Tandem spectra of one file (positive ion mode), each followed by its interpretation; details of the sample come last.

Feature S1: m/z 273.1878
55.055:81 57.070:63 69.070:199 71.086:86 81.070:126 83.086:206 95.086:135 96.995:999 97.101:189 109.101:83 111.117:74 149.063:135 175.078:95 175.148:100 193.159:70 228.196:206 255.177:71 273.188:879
Low-mass fragments fit 111.117 C8H15+, 109.101 C8H13+, 97.101 C7H13+, 95.086 C7H11+, 83.086 C6H11+, 81.070 C6H9+, 71.086 C5H11+, 69.070 C5H9+, 57.070 C4H9+, 55.055 C4H7+. No confident formula. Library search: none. It comes off at 10.1 min.

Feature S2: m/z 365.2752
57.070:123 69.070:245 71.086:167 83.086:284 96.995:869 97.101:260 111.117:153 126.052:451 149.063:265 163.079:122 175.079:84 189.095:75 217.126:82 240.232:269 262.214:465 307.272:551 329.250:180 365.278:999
Low-mass fragments fit 111.117 C8H15+, 97.101 C7H13+, 83.086 C6H11+, 71.086 C5H11+, 69.070 C5H9+, 57.070 C4H9+. No confident formula. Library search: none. It comes off at 9.9 min.

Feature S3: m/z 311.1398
130.065:999[C9H8N+] 166.086:125[C9H12NO2+] 194.081:121[C10H12NO3+] 265.134:158[C17H17N2O+] 275.201:54 293.210:51
[M+H]+ of C18H18N2O3; best candidate, uncertain: O=C(O)C(Cc1ccc(O)cc1)NCc1c[nH]c2ccccc12. It comes off at 9.9 min.
Chance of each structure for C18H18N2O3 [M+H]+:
O=C(O)C(Cc1ccc(O)cc1)NCc1c[nH]c2ccccc12 (0.51)
not listed (0.49)

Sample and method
Source given for the study: 818|Bacteroides thetaiotaomicron
MS platform: Q Exactive
Run details: method: C18 reverse phase, positive mode, Q Exactive; extract: C18 SPE, methanol-water (1:1); medium: PSB; treatment: Fries extract; time: 72 h
Dataset: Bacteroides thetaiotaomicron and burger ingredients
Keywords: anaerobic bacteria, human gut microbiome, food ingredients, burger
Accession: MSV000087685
